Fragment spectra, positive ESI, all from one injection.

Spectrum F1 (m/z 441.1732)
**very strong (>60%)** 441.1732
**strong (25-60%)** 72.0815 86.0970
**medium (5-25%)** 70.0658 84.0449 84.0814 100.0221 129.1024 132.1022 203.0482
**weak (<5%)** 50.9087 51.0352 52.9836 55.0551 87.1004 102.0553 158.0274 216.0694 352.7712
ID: By mass alone: 129.1024 C6H13N2O+, 86.0970 C5H12N+, 84.0814 C5H10N+. No formula scored well. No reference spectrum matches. Eluted at 2.3 min.

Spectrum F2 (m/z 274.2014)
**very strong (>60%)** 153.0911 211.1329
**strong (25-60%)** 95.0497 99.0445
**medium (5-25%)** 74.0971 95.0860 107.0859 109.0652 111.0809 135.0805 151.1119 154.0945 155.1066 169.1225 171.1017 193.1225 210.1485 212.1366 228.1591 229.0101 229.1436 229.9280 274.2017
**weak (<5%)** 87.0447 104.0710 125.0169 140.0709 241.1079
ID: Neutral losses: C2H6O to 228.1591. Fragment formulas: 211.1329 C12H19O3+, 210.1485 C12H20NO2+, 169.1225 C10H17O2+, 135.0805 C9H11O+, 99.0445 C5H7O2+, 95.0497 C6H7O+. Best ion formula, uncertain: C14H28NO4+. Estimated probability 0.72. Eluted at 2.3 min.

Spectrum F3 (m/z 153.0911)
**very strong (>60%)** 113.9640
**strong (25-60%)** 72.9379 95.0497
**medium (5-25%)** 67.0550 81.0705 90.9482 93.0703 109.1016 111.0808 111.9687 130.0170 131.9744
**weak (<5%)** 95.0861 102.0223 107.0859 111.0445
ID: Neutral losses: CO2 to 109.1016. C9H13O2+; most likely C9H12O2 as [M+H]+. No structure assigned. Some main peaks are unassigned, so the spectrum may be mixed. Eluted at 2.3 min.

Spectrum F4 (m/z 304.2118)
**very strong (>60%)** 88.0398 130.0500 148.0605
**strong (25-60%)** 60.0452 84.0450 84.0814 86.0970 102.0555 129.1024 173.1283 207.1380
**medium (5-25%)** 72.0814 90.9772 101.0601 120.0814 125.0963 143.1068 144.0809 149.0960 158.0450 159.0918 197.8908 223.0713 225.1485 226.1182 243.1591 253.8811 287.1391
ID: Best ion formula, uncertain: C15H30NO5+. A better scan would help confirm this. Estimated probability 0.80. Eluted at 2.3 min.

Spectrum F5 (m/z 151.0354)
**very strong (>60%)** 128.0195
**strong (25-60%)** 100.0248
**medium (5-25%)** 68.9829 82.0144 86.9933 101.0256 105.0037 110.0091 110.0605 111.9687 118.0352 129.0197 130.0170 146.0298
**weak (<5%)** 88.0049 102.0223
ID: Likely magnesium adduct ion: MgC5H7N2O2+. Estimated probability 0.79. Eluted at 2.3 min.

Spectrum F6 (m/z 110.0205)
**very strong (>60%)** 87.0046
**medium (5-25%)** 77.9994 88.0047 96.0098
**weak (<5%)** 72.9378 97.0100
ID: Likely magnesium adduct ion: MgC2H4N3O+. A better scan would help confirm this. Estimated probability 0.89. Eluted at 2.4 min.

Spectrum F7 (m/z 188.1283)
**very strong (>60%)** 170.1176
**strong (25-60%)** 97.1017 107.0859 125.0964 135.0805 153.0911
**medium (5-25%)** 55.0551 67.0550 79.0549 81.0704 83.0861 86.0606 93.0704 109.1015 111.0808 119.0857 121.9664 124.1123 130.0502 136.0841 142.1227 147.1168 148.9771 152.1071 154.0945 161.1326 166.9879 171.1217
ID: Neutral losses: H2O to 170.1176, H2O + NH3 to 153.0911, 2 H2O to 152.1071, CH2O2 to 142.1227. Fragment formulas: 170.1176 C9H16NO2+, 125.0964 C8H13O+, 107.0859 C8H11+. Tentatively 9-amino-9-oxononanoic acid, NC(=O)CCCCCCCC(=O)O (C9H17NO3, [M+H]+). Class: Fatty Acyls. Estimated probability 0.50. Eluted at 2.4 min.
Structure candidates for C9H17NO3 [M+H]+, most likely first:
- 9-amino-9-oxononanoic acid, NC(=O)CCCCCCCC(=O)O, p=0.50
- 8-amino-7-oxononanoic acid, CC(N)C(=O)CCCCCC(=O)O, p=0.07
- 8-amino-2-methyl-8-oxooctanoic acid, CC(CCCCCC(N)=O)C(=O)O, p=0.05
- none of these, p=0.38

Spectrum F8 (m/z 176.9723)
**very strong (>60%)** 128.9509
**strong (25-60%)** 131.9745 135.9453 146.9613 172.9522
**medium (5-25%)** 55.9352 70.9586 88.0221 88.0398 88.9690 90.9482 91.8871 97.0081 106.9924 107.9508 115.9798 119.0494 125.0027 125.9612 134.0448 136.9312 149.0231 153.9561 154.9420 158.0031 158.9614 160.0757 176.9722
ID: Likely inorganic or metal-containing ion. Estimated probability 0.80. Eluted at 2.4 min.

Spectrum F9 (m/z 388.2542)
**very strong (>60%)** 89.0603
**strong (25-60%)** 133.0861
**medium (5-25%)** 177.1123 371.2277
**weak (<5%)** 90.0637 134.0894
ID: Neutral losses: NH3 to 371.2277. Likely Octaethylene glycol, OCCOCCOCCOCCOCCOCCOCCOCCO (C16H34O9, [M+NH4]+). Class: Organooxygen compounds. Estimated probability 0.90. Eluted at 2.4 min.
Structure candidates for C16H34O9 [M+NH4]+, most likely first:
- Octaethylene glycol, OCCOCCOCCOCCOCCOCCOCCOCCO, p=0.90
- none of these, p=0.10

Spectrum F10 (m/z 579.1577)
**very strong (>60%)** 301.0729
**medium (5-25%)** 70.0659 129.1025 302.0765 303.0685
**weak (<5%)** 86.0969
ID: Assigned ions: 129.1025 C6H13N2O+, 86.0969 C5H12N+, 70.0659 C4H8N+. Best ion formula, uncertain: C24H28N8NaO4S2+. Estimated probability 0.64. Eluted at 2.4 min.

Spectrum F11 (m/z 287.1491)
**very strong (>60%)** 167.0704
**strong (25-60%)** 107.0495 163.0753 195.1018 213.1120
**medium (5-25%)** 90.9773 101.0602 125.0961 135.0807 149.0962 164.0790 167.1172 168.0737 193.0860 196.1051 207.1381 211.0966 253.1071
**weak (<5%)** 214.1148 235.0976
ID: C14H23O6+; most likely C14H22O6 as [M+H]+. No structure assigned. Estimated probability 0.85. Eluted at 2.4 min.
Structure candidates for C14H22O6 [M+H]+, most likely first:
- COc1cc(CCCO)cc(OC)c1OC(CO)CO, p=0.14
- none of these, p=0.86

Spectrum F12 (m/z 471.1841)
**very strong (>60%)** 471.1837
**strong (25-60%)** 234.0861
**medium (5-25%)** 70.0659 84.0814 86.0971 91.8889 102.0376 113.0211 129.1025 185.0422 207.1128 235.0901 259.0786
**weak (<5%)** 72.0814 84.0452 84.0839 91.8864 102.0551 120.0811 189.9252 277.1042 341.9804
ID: By mass alone: 129.1025 C6H13N2O+, 86.0971 C5H12N+, 84.0814 C5H10N+. No formula scored well. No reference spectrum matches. Eluted at 2.4 min.

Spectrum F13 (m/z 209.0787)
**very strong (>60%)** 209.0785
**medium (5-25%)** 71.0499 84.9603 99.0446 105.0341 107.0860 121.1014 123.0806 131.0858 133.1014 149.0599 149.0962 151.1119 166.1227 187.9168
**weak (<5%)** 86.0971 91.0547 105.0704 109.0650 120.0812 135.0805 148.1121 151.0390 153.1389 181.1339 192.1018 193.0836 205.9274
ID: By mass alone: 123.0806 C8H11O+, 107.0860 C8H11+, 99.0446 C5H7O2+. No formula scored well. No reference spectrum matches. Eluted at 2.4 min.

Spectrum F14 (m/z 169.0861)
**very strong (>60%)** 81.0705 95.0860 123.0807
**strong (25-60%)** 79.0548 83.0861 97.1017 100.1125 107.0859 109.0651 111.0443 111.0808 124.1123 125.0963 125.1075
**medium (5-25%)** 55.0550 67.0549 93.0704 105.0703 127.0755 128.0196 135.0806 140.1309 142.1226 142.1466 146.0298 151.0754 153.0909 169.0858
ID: Neutral losses: CO2 to 125.0963, CH2O2 to 123.0807, C2H4O2 to 109.0651, C2H2O3 to 95.0860. Assigned ions: 123.0807 C8H11O+, 95.0860 C7H11+. C9H13O3+; most likely C9H12O3 as [M+H]+. No structure assigned. Estimated probability 0.83. Eluted at 2.4 min.

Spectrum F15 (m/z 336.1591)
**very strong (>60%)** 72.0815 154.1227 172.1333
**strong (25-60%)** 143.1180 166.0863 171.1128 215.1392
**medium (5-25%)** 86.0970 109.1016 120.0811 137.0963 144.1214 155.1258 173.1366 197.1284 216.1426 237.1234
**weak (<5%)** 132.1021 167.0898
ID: Best ion formula, uncertain: C13H26N3O5S+. The call may need more than this one scan. Estimated probability 0.67. Eluted at 2.4 min.

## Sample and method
Sample origin: Homo sapiens
Instrument: Q Exactive
Study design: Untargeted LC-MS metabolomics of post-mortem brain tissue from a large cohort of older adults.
Material: brain tissue
Dataset: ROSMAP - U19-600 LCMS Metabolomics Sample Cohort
